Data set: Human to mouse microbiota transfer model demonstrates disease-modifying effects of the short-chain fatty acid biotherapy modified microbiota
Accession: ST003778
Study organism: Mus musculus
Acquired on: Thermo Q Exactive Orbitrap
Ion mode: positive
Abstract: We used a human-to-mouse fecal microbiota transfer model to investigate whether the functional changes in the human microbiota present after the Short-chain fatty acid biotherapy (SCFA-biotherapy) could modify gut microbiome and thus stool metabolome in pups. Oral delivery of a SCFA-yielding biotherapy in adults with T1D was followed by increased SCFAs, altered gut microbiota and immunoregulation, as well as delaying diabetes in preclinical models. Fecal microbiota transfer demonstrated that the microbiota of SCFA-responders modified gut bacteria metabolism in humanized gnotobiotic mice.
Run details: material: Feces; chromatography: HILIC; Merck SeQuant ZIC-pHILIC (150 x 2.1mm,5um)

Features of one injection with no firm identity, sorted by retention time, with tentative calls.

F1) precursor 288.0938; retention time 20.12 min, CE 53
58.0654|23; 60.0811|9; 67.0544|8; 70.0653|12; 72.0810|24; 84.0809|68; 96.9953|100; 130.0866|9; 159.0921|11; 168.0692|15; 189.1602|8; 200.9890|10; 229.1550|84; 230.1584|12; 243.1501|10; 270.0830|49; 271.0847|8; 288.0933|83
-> Mass differences fit H2O to 270.0830. Low-mass fragments fit 159.0921 C10H11N2+, 84.0809 C5H10N+, 72.0810 C4H10N+, 70.0653 C4H8N+, 67.0544 C5H7+, 60.0811 C3H10N+, 58.0654 C3H8N+. Often a marker: 84.0809 (lysine or pipecolate immonium); isomers are possible. The spectrum may be mixed.

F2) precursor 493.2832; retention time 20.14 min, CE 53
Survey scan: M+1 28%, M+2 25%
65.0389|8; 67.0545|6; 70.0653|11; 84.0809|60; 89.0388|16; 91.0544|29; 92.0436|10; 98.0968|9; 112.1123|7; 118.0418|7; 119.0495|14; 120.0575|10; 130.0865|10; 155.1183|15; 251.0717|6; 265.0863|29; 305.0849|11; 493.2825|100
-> Low-mass fragments fit 155.1183 C8H15N2O+, 130.0865 C6H12NO2+, 112.1123 C7H14N+, 98.0968 C6H12N+, 91.0544 C7H7+, 89.0388 C7H5+, 84.0809 C5H10N+, 70.0653 C4H8N+, 67.0545 C5H7+, 65.0389 C5H5+. Often a marker: 91.0544 (benzyl or tropylium), 84.0809 (lysine or pipecolate immonium), 70.0653 (proline immonium); isomers are possible.

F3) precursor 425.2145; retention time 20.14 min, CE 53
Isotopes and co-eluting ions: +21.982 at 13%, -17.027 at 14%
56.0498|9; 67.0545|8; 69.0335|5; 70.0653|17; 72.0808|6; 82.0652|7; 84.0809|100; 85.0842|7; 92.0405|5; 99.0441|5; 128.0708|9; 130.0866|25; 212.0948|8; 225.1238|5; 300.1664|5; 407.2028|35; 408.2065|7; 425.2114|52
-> Mass differences fit H2O to 407.2028. Tentative formulas, best first: C17H33N2O10+, score 0.57. The first would be C17H32N2O10 as [M+H]+. Assuming C17H33N2O10+: peaks explained: 407.2028 C17H31N2O9+, 300.1664 C11H26NO8+, 225.1238 C11H17N2O3+, 130.0866 C6H12NO2+, 128.0708 C6H10NO2+, 99.0441 C5H7O2+, 84.0809 C5H10N+, 82.0652 C5H8N+, 72.0808 C4H10N+, 70.0653 C4H8N+, 69.0335 C4H5O+, 67.0545 C5H7+, 56.0498 C3H6N+.

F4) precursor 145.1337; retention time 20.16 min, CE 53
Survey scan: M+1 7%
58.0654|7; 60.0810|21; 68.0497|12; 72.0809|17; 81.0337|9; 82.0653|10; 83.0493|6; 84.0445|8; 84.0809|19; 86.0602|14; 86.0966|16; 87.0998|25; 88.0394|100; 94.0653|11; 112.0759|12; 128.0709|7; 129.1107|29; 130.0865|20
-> Ion formula probably C7H17N2O+. Much of the strong signal is not assigned to this ion.

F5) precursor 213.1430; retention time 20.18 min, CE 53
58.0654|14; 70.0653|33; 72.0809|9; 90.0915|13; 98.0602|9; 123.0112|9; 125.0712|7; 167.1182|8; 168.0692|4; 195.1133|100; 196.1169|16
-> Ion formula C10H18N3O2+; adduct and structure open. What was isolated is the M+1 isotope of that ion. The spectrum may be mixed.

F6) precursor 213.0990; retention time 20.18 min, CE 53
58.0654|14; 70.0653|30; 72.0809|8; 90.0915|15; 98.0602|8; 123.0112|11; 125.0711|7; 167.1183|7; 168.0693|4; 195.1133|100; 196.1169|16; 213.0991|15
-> Low-mass fragments fit 125.0711 C6H9N2O+, 98.0602 C5H8NO+, 90.0915 C4H12NO+, 72.0809 C4H10N+, 70.0653 C4H8N+, 58.0654 C3H8N+. Often a marker: 70.0653 (proline immonium); isomers are possible. The spectrum may be mixed.

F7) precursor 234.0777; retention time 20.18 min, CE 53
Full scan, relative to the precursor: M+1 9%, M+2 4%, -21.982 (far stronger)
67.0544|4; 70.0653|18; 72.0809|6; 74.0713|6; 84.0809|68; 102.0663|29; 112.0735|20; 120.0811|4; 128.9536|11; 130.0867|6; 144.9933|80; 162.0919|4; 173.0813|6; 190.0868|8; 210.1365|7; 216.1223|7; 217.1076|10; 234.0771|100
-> Ion formula probably C7H17NNaO4S+. This spectrum alone may not be enough to confirm it.
Chance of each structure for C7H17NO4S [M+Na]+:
  C[N+](C)(CCO)CCCS(=O)(=O)[O-] 0.32
  something else 0.68
Annotated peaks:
  67.0544 C5H7+
  70.0653 C4H8N+
  72.0809 C4H10N+
  84.0809 C5H10N+
  112.0735 C4H11NNaO+
  130.0867 C6H12NO2+
  144.9933 C3H6NaO3S+ (C4H11NO lost)
  234.0771 C7H17NNaO4S+ (precursor)

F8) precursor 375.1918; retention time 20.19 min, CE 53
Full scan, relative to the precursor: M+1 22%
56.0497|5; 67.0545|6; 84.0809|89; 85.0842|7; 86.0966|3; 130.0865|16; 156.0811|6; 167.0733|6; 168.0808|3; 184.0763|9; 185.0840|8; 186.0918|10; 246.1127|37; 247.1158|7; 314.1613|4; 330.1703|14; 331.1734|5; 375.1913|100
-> Ion formula probably C20H27N2O5+.
Annotated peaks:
  56.0497 C3H6N+
  67.0545 C5H7+
  84.0809 C5H10N+
  130.0865 C6H12NO2+
  156.0811 C11H10N+
  184.0763 C12H10NO+
  186.0918 C12H12NO+
  246.1127 C14H16NO3+
  330.1703 C19H24NO4+ (CH3NO lost)
  375.1913 C20H27N2O5+ (precursor)
